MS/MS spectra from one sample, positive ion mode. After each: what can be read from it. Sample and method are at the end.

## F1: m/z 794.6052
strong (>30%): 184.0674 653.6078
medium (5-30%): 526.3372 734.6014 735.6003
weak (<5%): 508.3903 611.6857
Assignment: Ion formula probably C46H85NO7P+. RT = 21.7 min

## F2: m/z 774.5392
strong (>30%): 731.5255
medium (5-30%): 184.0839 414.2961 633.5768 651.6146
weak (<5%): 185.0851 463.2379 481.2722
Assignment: Ion formula probably C45H77NO7P+. RT = 21.9 min.
Peak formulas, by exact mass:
- 731.5255 C43H74NO6P+•
- 414.2961 C19H45NO6P+

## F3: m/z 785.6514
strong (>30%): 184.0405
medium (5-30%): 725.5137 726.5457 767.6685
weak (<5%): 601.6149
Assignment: Tentatively the lipid SM 40:2;O2 (C45H89N2O6P, [M+H]+). A better scan would help confirm this. RT = 22.0 min

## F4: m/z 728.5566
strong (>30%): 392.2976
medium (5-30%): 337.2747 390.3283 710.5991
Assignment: Ion formula probably C41H79NO7P+. A better scan would help confirm this. RT = 22.1 min

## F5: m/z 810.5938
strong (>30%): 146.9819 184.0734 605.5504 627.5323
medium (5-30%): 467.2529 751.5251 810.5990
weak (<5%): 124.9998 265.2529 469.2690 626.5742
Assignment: Ion formula probably C44H86NNaO8P+. A better scan would help confirm this. RT = 22.1 min.
Peak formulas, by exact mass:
- 810.5990 precursor
- 751.5251 C41H77NaO8P+ (C3H9N lost)
- 605.5504 C39H73O4+
- 467.2529 C23H41NaO6P+
- 146.9819 C2H5NaO4P+

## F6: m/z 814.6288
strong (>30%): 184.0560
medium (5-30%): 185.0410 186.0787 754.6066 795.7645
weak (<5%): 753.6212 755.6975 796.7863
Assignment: Composition C46H89NO8P+; not identified further. A better scan would help confirm this. RT = 22.2 min

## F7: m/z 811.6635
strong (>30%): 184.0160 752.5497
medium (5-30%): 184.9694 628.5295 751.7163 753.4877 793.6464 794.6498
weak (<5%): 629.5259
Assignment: Tentatively the lipid SM 42:3;O2 (C47H91N2O6P, [M+H]+). A better scan would help confirm this. RT = 22.2 min.
Peak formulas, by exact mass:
- 184.0160 C7H7NO3P+

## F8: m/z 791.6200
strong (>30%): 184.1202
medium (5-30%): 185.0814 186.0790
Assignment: Ion formula probably C47H84NO8+. What was isolated is the M+1 isotope of that ion. RT = 22.2 min

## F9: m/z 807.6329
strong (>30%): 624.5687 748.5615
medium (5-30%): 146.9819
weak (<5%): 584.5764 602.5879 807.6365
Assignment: Tentatively the lipid SM 40:2;O2 (C45H89N2O6P, [M+Na]+). RT = 22.4 min.
Peak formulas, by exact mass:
- 807.6365 precursor
- 748.5615 C42H80NNaO6P+ (C3H9N lost)
- 146.9819 C2H5NaO4P+

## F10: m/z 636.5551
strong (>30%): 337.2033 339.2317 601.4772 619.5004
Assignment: Composition C39H74NO5+; not identified further. A better scan would help confirm this. Some main peaks are unassigned, so the spectrum may be mixed. RT = 22.5 min

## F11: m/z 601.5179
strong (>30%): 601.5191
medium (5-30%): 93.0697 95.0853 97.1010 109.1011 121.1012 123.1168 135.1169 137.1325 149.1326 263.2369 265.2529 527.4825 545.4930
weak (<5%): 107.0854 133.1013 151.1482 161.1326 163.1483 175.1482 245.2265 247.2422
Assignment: Ion formula probably C39H69O4+. RT = 22.5 min.
Peak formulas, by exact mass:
- 601.5191 precursor
- 545.4930 C36H65O3+ (C3H4O lost)
- 527.4825 C36H63O2+ (C3H6O2 lost)
- 265.2529 C18H33O+
- 263.2369 C18H31O+
- 247.2422 C18H31+
- 245.2265 C18H29+
- 175.1482 C13H19+
- 163.1483 C12H19+
- 161.1326 C12H17+
- 151.1482 C11H19+
- 149.1326 C11H17+
- 137.1325 C10H17+
- 135.1169 C10H15+
- 133.1013 C10H13+
- 123.1168 C9H15+
- 121.1012 C9H13+
- 109.1011 C8H13+
- 107.0854 C8H11+
- 97.1010 C7H13+
- 95.0853 C7H11+
- 93.0697 C7H9+

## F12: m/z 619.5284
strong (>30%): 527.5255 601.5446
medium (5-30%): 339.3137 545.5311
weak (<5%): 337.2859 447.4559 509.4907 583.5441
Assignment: Likely inorganic or metal-containing ion. RT = 22.5 min

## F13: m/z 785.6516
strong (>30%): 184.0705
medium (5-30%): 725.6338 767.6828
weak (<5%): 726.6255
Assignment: Ion formula probably C45H90N2O6P+. A better scan would help confirm this. RT = 22.5 min

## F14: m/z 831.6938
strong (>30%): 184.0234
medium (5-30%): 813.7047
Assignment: Ion formula probably C47H96N2O7P+. A better scan would help confirm this. RT = 22.6 min

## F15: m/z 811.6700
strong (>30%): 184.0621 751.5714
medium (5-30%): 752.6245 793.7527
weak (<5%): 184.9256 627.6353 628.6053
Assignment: Likely the lipid SM 42:3;O2 (C47H91N2O6P, [M+H]+). A better scan would help confirm this. RT = 22.7 min.
Peak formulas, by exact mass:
- 184.0621 C11H8N2O+•

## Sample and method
MS platform: LTQ Velos ETD
Method: LC-MS/MS lipidomics, positive mode
Run type: pooled QC
Project: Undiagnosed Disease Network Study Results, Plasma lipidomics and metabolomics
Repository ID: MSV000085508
